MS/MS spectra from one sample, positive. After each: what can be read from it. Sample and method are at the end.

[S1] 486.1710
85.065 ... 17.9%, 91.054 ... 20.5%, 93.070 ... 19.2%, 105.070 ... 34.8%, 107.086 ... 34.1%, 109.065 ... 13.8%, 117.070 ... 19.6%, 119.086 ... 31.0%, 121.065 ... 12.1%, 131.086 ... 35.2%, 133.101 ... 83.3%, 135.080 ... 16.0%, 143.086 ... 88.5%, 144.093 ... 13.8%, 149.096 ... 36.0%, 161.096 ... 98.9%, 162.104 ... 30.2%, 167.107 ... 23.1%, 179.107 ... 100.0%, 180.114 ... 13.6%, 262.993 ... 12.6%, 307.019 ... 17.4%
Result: Tentative composition C24H26ClFN5O3+. This spectrum alone may not be enough to confirm it. Estimated probability 0.52. Retention time: 10.8 min.
Chance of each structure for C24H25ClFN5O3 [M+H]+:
- 35% Canertinib, C=CC(=O)Nc1cc2c(Nc3ccc(F)c(Cl)c3)ncnc2cc1OCCCN1CCOCC1
- 65% not listed
Peak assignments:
- m/z 161.096 C11H13O+
- m/z 149.096 C10H13O+
- m/z 144.093 C6H11FN3+
- m/z 143.086 C11H11+
- m/z 135.080 C9H11O+
- m/z 133.101 C10H13+
- m/z 131.086 C10H11+
- m/z 121.065 C8H9O+
- m/z 119.086 C9H11+
- m/z 117.070 C9H9+
- m/z 109.065 C7H9O+
- m/z 107.086 C8H11+
- m/z 105.070 C8H9+
- m/z 93.070 C7H9+
- m/z 91.054 C7H7+
- m/z 85.065 C5H9O+

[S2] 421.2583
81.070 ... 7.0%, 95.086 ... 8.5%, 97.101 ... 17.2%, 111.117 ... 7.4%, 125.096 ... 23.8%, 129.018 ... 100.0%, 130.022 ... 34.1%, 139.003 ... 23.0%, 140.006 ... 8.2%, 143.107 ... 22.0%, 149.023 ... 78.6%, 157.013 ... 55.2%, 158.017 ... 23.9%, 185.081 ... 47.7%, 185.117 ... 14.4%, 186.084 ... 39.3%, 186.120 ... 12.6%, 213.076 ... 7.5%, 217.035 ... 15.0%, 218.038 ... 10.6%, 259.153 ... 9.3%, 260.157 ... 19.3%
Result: Tentative composition C24H37O6+. Estimated probability 0.72. Retention time: 10.9 min.
Peak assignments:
- m/z 259.153 C13H23O5+ loss of C11H14O
- m/z 213.076 C10H13O5+
- m/z 185.117 C10H17O3+
- m/z 185.081 C9H13O4+
- m/z 157.013 C6H5O5+
- m/z 149.023 C8H5O3+
- m/z 143.107 C8H15O2+
- m/z 129.018 C5H5O4+
- m/z 125.096 C8H13O+
- m/z 111.117 C8H15+
- m/z 97.101 C7H13+
- m/z 95.086 C7H11+
- m/z 81.070 C6H9+

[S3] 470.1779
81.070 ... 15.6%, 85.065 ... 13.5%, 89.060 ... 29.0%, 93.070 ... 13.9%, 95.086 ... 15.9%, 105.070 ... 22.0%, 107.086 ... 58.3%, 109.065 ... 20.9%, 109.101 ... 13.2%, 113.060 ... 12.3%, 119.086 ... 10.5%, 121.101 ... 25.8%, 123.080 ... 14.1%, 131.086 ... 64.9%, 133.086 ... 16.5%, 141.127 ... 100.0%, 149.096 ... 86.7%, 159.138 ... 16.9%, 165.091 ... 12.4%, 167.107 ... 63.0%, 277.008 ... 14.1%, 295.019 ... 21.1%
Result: Fragments with one fitting formula: 167.107 C10H15O2+, 165.091 C10H13O2+, 159.138 C9H19O2+, 149.096 C10H13O+, 141.127 C9H17O+, 133.086 C6H13O3+, 131.086 C10H11+, 123.080 C8H11O+, 121.101 C9H13+, 119.086 C9H11+, 113.060 C6H9O2+, 109.101 C8H13+, 109.065 C7H9O+, 107.086 C8H11+, 105.070 C8H9+, 95.086 C7H11+, 93.070 C7H9+, 89.060 C4H9O2+, 85.065 C5H9O+, 81.070 C6H9+. Often a marker: 133.086 (polyethylene glycol unit), 89.060 (polyethylene glycol unit); isomers are possible. Retention time: 10.9 min.

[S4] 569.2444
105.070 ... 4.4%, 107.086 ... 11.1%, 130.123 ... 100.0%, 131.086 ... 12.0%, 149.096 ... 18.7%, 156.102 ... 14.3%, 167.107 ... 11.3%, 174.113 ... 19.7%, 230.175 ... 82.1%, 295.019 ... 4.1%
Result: Fragments with one fitting formula: 174.113 C8H16NO3+, 167.107 C10H15O2+, 156.102 C8H14NO2+, 149.096 C10H13O+, 131.086 C10H11+, 130.123 C7H16NO+, 107.086 C8H11+. Retention time: 11.0 min.

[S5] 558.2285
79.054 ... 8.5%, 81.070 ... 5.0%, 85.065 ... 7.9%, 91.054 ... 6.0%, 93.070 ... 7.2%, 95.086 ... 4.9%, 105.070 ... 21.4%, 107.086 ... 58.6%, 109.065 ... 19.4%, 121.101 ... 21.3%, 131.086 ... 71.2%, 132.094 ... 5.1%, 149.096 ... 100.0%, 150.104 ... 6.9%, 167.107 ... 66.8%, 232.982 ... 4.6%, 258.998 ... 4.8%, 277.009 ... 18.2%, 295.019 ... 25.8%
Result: Fragments with one fitting formula: 167.107 C10H15O2+, 149.096 C10H13O+, 131.086 C10H11+, 121.101 C9H13+, 109.065 C7H9O+, 107.086 C8H11+, 105.070 C8H9+, 93.070 C7H9+, 91.054 C7H7+, 85.065 C5H9O+, 81.070 C6H9+, 79.054 C6H7+. Formula candidates: C26H41NO8PS+ (100% of fragment height); C20H42NNaO13P+ (100% of fragment height). Retention time: 11.0 min.

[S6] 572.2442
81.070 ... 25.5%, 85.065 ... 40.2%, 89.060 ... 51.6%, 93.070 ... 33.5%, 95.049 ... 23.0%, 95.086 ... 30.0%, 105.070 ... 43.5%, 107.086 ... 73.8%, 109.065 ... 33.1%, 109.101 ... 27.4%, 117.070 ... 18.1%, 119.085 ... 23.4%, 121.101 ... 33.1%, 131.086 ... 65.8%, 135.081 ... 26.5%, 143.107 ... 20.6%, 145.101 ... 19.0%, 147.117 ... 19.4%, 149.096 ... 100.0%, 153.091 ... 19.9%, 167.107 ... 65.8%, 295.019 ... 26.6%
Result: Fragments with one fitting formula: 153.091 C9H13O2+, 149.096 C10H13O+, 147.117 C11H15+, 145.101 C11H13+, 143.107 C8H15O2+, 135.081 C9H11O+, 131.086 C10H11+, 121.101 C9H13+, 119.085 C9H11+, 117.070 C9H9+, 109.101 C8H13+, 109.065 C7H9O+, 107.086 C8H11+, 105.070 C8H9+, 95.086 C7H11+, 95.049 C6H7O+, 93.070 C7H9+, 89.060 C4H9O2+, 85.065 C5H9O+, 81.070 C6H9+. Often a marker: 89.060 (polyethylene glycol unit); isomers are possible. Retention time: 11.1 min.

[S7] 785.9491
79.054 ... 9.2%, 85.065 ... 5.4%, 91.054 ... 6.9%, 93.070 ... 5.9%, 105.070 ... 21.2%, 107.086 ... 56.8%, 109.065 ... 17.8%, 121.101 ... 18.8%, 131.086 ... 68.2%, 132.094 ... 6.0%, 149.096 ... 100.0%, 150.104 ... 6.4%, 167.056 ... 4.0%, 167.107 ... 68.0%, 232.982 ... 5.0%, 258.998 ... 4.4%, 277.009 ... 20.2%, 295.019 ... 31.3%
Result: Fragments with one fitting formula: 167.107 C10H15O2+, 149.096 C10H13O+, 131.086 C10H11+, 121.101 C9H13+, 109.065 C7H9O+, 107.086 C8H11+, 105.070 C8H9+, 93.070 C7H9+, 85.065 C5H9O+, 79.054 C6H7+. Retention time: 11.2 min.

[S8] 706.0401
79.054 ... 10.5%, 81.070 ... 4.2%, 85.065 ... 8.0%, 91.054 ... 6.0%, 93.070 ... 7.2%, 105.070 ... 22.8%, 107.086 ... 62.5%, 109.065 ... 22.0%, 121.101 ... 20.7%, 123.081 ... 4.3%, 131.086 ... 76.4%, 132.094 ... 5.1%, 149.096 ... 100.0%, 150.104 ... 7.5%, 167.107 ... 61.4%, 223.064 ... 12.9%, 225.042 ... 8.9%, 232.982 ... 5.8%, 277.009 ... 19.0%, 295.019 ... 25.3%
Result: Fragments with one fitting formula: 167.107 C10H15O2+, 149.096 C10H13O+, 131.086 C10H11+, 121.101 C9H13+, 109.065 C7H9O+, 107.086 C8H11+, 105.070 C8H9+, 93.070 C7H9+, 85.065 C5H9O+, 79.054 C6H7+. Retention time: 11.2 min.

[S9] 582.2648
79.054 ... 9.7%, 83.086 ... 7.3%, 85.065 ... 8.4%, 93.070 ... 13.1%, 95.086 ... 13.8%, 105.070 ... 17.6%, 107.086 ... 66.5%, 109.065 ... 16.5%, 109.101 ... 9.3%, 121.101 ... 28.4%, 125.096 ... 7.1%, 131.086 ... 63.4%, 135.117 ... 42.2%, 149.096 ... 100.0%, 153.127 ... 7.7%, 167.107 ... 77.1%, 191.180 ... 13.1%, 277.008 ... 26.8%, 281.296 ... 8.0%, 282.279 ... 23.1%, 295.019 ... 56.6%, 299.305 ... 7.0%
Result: Fragments with one fitting formula: 167.107 C10H15O2+, 153.127 C10H17O+, 149.096 C10H13O+, 135.117 C10H15+, 131.086 C10H11+, 125.096 C8H13O+, 121.101 C9H13+, 109.101 C8H13+, 109.065 C7H9O+, 107.086 C8H11+, 105.070 C8H9+, 95.086 C7H11+, 93.070 C7H9+, 85.065 C5H9O+, 83.086 C6H11+, 79.054 C6H7+. Formula candidates: C27H40N3O11+ (95% of fragment height). Retention time: 11.3 min.

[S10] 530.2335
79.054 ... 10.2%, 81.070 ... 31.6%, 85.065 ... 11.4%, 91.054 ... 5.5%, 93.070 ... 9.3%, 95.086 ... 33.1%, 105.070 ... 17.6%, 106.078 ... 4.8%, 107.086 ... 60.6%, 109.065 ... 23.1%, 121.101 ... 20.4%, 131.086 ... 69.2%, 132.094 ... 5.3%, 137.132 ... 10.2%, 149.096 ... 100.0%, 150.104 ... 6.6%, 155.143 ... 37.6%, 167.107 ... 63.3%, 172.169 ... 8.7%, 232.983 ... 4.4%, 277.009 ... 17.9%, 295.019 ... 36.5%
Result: Fragments with one fitting formula: 172.169 C10H22NO+, 167.107 C10H15O2+, 155.143 C10H19O+, 149.096 C10H13O+, 137.132 C10H17+, 131.086 C10H11+, 121.101 C9H13+, 109.065 C7H9O+, 107.086 C8H11+, 105.070 C8H9+, 95.086 C7H11+, 93.070 C7H9+, 91.054 C7H7+, 85.065 C5H9O+, 81.070 C6H9+, 79.054 C6H7+. Formula candidates: C23H36N3O11+ (94% of fragment height). Retention time: 11.3 min.

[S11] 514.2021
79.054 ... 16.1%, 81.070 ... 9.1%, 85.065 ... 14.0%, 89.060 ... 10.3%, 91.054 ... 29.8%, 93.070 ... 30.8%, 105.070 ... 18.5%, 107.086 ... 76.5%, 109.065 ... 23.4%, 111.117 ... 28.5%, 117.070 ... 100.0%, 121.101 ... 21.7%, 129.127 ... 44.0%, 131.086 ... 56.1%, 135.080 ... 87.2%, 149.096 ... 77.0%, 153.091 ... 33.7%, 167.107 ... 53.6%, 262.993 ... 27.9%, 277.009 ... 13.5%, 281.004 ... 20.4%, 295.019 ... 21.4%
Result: Fragments with one fitting formula: 167.107 C10H15O2+, 153.091 C9H13O2+, 149.096 C10H13O+, 135.080 C9H11O+, 131.086 C10H11+, 129.127 C8H17O+, 121.101 C9H13+, 117.070 C9H9+, 111.117 C8H15+, 109.065 C7H9O+, 107.086 C8H11+, 105.070 C8H9+, 93.070 C7H9+, 91.054 C7H7+, 89.060 C4H9O2+, 85.065 C5H9O+, 81.070 C6H9+, 79.054 C6H7+. Often a marker: 91.054 (benzyl or tropylium); isomers are possible. Retention time: 11.3 min.

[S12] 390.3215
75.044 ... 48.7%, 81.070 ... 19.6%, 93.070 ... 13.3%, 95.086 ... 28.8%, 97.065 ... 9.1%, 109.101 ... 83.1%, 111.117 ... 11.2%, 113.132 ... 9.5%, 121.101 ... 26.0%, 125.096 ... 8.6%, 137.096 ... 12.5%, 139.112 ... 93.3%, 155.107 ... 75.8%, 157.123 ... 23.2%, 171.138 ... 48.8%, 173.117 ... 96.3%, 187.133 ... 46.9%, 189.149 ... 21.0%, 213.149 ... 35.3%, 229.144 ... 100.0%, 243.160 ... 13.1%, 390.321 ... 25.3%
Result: Tentative composition C21H44NO5+. Estimated probability 0.67. Retention time: 11.4 min.
Peak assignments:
- m/z 390.321 C21H44NO5+ precursor
- m/z 213.149 C12H21O3+ loss of C9H23NO2
- m/z 189.149 C10H21O3+
- m/z 187.133 C10H19O3+
- m/z 173.117 C9H17O3+
- m/z 171.138 C10H19O2+
- m/z 157.123 C9H17O2+
- m/z 155.107 C9H15O2+
- m/z 139.112 C9H15O+
- m/z 137.096 C9H13O+
- m/z 125.096 C8H13O+
- m/z 121.101 C9H13+
- m/z 113.132 C8H17+
- m/z 111.117 C8H15+
- m/z 109.101 C8H13+
- m/z 97.065 C6H9O+
- m/z 95.086 C7H11+
- m/z 93.070 C7H9+
- m/z 81.070 C6H9+
- m/z 75.044 C3H7O2+

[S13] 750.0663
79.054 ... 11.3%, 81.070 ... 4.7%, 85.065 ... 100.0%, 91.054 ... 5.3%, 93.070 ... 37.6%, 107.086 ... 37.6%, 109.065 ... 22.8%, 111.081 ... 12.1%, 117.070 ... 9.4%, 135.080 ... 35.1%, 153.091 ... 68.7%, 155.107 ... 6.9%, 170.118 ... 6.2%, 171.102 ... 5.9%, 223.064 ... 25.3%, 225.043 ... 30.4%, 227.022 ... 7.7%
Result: Fragments with one fitting formula: 171.102 C9H15O3+, 170.118 C9H16NO2+, 155.107 C9H15O2+, 153.091 C9H13O2+, 135.080 C9H11O+, 117.070 C9H9+, 111.081 C7H11O+, 109.065 C7H9O+, 107.086 C8H11+, 93.070 C7H9+, 91.054 C7H7+, 85.065 C5H9O+, 79.054 C6H7+. Retention time: 11.4 min.

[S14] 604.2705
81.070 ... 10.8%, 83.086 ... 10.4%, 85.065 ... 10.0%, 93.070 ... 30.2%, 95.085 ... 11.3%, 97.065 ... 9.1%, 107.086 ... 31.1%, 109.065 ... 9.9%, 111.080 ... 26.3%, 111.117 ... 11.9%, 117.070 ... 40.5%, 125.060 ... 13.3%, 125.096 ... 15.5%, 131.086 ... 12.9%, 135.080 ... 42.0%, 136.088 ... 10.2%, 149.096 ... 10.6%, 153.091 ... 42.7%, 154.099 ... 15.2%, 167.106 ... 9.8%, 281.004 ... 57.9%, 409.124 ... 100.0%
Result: Fragments with one fitting formula: 153.091 C9H13O2+, 149.096 C10H13O+, 135.080 C9H11O+, 131.086 C10H11+, 125.096 C8H13O+, 125.060 C7H9O2+, 117.070 C9H9+, 111.117 C8H15+, 111.080 C7H11O+, 109.065 C7H9O+, 107.086 C8H11+, 97.065 C6H9O+, 95.085 C7H11+, 93.070 C7H9+, 85.065 C5H9O+, 83.086 C6H11+, 81.070 C6H9+. Retention time: 11.4 min.

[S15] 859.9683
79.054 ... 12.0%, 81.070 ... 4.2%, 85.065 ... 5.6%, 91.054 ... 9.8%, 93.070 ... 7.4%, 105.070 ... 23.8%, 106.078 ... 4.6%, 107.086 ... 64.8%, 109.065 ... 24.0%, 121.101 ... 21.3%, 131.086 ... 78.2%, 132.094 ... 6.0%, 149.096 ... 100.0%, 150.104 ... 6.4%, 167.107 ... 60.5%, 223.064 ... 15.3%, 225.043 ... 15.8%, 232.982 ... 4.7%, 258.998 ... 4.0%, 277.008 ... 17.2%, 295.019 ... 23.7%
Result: Fragments with one fitting formula: 167.107 C10H15O2+, 149.096 C10H13O+, 131.086 C10H11+, 121.101 C9H13+, 109.065 C7H9O+, 107.086 C8H11+, 105.070 C8H9+, 93.070 C7H9+, 91.054 C7H7+, 85.065 C5H9O+, 79.054 C6H7+. Retention time: 11.5 min.

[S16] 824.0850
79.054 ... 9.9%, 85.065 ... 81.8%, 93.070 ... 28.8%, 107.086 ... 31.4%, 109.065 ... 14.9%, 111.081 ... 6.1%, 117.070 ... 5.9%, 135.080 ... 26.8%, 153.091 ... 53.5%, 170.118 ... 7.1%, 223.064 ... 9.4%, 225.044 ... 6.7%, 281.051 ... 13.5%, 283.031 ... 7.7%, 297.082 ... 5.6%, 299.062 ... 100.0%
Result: Fragments with one fitting formula: 170.118 C9H16NO2+, 153.091 C9H13O2+, 135.080 C9H11O+, 117.070 C9H9+, 111.081 C7H11O+, 109.065 C7H9O+, 107.086 C8H11+, 93.070 C7H9+, 85.065 C5H9O+, 79.054 C6H7+. Retention time: 11.9 min.

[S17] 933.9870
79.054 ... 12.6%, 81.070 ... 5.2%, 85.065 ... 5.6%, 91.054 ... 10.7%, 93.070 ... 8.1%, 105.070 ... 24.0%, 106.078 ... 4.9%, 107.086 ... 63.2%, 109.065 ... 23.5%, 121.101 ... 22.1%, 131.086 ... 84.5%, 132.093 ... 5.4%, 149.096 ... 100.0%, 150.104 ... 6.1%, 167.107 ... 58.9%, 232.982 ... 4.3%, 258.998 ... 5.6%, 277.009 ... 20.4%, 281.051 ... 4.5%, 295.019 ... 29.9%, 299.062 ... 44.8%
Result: Fragments with one fitting formula: 167.107 C10H15O2+, 149.096 C10H13O+, 131.086 C10H11+, 121.101 C9H13+, 109.065 C7H9O+, 107.086 C8H11+, 105.070 C8H9+, 93.070 C7H9+, 91.054 C7H7+, 85.065 C5H9O+, 81.070 C6H9+, 79.054 C6H7+. Retention time: 11.9 min.

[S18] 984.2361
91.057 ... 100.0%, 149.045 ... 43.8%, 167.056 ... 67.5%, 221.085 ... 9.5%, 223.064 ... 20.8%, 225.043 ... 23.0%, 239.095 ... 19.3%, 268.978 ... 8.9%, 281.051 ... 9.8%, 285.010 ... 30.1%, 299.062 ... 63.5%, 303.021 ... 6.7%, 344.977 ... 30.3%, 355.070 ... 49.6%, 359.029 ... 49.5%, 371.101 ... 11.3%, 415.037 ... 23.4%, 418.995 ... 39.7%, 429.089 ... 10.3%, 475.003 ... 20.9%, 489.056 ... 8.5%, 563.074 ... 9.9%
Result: Reads as siloxane background ion. Estimated probability 0.95. Retention time: 12.0 min.

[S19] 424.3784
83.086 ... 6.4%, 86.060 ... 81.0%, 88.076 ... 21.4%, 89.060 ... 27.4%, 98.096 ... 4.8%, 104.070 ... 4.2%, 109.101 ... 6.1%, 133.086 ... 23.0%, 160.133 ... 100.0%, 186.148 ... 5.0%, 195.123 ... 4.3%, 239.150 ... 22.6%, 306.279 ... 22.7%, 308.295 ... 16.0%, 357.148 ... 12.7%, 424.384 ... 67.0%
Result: Fragments with one fitting formula: 160.133 C8H18NO2+, 133.086 C6H13O3+, 109.101 C8H13+, 89.060 C4H9O2+, 88.076 C4H10NO+, 86.060 C4H8NO+, 83.086 C6H11+. Often a marker: 133.086 (polyethylene glycol unit), 89.060 (polyethylene glycol unit); isomers are possible. Retention time: 12.2 min.

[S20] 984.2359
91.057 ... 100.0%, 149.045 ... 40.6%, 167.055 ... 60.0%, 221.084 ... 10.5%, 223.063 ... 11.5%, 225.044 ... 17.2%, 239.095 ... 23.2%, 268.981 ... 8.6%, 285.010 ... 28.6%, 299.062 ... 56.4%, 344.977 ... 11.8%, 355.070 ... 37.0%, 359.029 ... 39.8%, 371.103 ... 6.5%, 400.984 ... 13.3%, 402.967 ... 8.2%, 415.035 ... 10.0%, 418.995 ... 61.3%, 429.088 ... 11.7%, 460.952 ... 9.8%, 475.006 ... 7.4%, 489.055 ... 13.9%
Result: Reads as siloxane background ion. Estimated probability 0.95. Retention time: 12.4 min.

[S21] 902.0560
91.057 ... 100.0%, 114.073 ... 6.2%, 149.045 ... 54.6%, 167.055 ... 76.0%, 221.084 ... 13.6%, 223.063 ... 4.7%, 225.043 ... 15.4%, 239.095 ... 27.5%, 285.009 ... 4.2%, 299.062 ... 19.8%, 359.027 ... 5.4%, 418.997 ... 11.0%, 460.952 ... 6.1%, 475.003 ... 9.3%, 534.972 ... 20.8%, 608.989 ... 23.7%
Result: Reads as siloxane background ion. Estimated probability 0.95. Retention time: 12.5 min.

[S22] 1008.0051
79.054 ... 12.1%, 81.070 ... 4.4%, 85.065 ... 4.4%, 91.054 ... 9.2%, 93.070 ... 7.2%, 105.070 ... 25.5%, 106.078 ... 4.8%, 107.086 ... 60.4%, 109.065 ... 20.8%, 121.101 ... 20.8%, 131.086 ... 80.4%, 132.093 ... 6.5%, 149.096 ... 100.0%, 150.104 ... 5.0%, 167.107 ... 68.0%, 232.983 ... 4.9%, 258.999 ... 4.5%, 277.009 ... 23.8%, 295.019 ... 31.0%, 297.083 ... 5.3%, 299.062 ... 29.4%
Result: Fragments with one fitting formula: 167.107 C10H15O2+, 149.096 C10H13O+, 131.086 C10H11+, 121.101 C9H13+, 109.065 C7H9O+, 107.086 C8H11+, 105.070 C8H9+, 93.070 C7H9+, 91.054 C7H7+, 79.054 C6H7+. Retention time: 12.6 min.

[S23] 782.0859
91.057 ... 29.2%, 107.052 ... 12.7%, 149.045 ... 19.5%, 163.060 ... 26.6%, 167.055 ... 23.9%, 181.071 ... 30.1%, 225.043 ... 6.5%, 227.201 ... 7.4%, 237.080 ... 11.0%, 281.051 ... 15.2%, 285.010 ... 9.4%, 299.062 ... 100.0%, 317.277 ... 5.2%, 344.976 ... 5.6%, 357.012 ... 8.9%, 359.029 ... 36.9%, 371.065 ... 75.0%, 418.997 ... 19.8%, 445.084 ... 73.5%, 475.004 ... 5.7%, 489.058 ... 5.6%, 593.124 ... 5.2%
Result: Fragments with one fitting formula: 163.060 C6H11O5+, 149.045 C5H9O5+. Often a marker: 163.060 (hexose oxonium); isomers are possible. Retention time: 12.8 min.

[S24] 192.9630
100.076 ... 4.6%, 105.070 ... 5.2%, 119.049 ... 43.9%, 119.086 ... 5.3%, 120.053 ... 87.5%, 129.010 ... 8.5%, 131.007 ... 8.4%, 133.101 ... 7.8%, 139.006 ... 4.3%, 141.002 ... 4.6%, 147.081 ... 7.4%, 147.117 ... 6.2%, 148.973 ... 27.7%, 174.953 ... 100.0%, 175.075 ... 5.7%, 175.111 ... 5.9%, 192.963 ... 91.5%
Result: Tentative composition C7H5Cl2O2+. What was isolated is the M+2 isotope of that ion. Retention time: 14.0 min.

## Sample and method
Source given for the study: environmental samples
Acquired on: Q Exactive
Study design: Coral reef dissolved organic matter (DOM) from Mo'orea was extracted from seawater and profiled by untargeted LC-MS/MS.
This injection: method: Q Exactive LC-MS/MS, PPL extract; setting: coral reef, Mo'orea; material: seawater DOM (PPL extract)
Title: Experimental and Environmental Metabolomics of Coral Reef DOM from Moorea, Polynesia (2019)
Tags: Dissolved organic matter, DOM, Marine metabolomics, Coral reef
